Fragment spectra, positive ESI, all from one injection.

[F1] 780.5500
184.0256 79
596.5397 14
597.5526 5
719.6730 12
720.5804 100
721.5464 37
Tentative composition C44H79NO8P+. This scan alone may not settle the call. Retention 17.7 min.

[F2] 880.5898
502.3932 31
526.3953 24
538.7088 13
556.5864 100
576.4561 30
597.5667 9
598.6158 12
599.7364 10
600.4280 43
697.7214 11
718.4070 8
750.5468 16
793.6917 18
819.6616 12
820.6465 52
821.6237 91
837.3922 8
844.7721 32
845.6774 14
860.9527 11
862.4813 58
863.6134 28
Tentative composition C45H87NO13P+. This scan alone may not settle the call. Retention 17.3 min.

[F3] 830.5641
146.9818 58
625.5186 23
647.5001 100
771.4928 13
C46H82NNaO8P+; most likely C46H82NO8P as [M+Na]+. No structure assigned. Class: Glycerophospholipids. Retention 18.9 min.
Annotated peaks: 771.4928 = C43H73NaO8P+ (C3H9N lost); 146.9818 = C2H5NaO4P+

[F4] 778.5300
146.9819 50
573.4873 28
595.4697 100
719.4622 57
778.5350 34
Tentative composition C42H78NNaO8P+. Class: Glycerophospholipids. Retention 17.5 min.
Annotated peaks: 778.5350 = C42H78NNaO8P+ (precursor); 719.4622 = C39H69NaO8P+ (C3H9N lost); 146.9819 = C2H5NaO4P+

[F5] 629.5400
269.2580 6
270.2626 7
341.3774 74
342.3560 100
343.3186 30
Tentative composition C41H71O4+. The selected precursor is its M+2 isotope peak. Retention 17.2 min.

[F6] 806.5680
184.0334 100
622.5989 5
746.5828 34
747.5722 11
Tentative composition C46H81NO8P+. This scan alone may not settle the call. Retention 17.5 min.

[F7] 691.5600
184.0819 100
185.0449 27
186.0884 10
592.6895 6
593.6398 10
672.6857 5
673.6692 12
Reads as inorganic or metal-containing ion. This scan alone may not settle the call. Retention 17.2 min.

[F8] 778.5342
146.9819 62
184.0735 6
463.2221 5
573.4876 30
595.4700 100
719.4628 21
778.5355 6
Tentative composition C42H78NNaO8P+. Class: Glycerophospholipids. Retention 18.0 min.
Annotated peaks: 778.5355 = C42H78NNaO8P+ (precursor); 719.4628 = C39H69NaO8P+ (C3H9N lost); 573.4876 = C37H65O4+; 463.2221 = C23H37NaO6P+; 146.9819 = C2H5NaO4P+

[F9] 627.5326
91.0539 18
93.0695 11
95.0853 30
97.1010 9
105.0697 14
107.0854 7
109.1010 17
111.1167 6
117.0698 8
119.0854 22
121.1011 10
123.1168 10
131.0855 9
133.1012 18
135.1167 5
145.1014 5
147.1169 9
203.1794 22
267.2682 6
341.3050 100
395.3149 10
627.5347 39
Tentative composition C41H71O4+. Retention 17.4 min.
Annotated peaks: 627.5347 = C41H71O4+ (precursor); 395.3149 = C24H43O4+; 341.3050 = C21H41O3+; 267.2682 = C18H35O+; 203.1794 = C15H23+; 147.1169 = C11H15+; 145.1014 = C11H13+; 135.1167 = C10H15+; 133.1012 = C10H13+; 131.0855 = C10H11+; 123.1168 = C9H15+; 121.1011 = C9H13+; 119.0854 = C9H11+; 117.0698 = C9H9+; 111.1167 = C8H15+; 109.1010 = C8H13+; 107.0854 = C8H11+; 105.0697 = C8H9+; 97.1010 = C7H13+; 95.0853 = C7H11+; 93.0695 = C7H9+; 91.0539 = C7H7+

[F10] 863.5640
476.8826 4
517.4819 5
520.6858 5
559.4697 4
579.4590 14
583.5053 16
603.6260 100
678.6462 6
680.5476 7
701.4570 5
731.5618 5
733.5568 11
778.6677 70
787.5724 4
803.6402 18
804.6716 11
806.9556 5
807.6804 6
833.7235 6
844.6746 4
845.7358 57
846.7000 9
Tentative composition C45H84O13P+. This scan alone may not settle the call. Some main peaks are unassigned, so the spectrum may be mixed. Retention 17.3 min.

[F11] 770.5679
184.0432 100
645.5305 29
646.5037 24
Tentative composition C43H81NO8P+. Class: Glycerophospholipids. Retention 18.2 min.

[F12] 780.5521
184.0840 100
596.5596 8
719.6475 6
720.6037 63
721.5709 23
Tentative composition C44H79NO8P+. Some main peaks are unassigned, so the spectrum may be mixed. Retention 17.1 min.

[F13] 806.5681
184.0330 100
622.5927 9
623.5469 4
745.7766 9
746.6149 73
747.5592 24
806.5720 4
Tentative composition C46H81NO8P+. This scan alone may not settle the call. Retention 17.9 min.

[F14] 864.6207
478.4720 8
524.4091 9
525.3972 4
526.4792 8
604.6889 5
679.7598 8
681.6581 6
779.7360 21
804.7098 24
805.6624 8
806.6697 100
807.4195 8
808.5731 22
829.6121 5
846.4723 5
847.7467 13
Tentative composition C46H90NO11S+. This scan alone may not settle the call. Some main peaks are unassigned, so the spectrum may be mixed. Retention 17.4 min.

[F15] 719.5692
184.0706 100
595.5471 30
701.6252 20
Tentative composition C39H80N2O7P+. This scan alone may not settle the call. Retention 17.6 min.

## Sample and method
Sample origin: Homo sapiens
Acquired on: LTQ Velos ETD
Study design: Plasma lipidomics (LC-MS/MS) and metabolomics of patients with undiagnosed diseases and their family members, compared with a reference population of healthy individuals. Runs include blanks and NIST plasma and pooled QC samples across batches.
Material: blood plasma
Method: LC-MS/MS lipidomics, positive mode
Data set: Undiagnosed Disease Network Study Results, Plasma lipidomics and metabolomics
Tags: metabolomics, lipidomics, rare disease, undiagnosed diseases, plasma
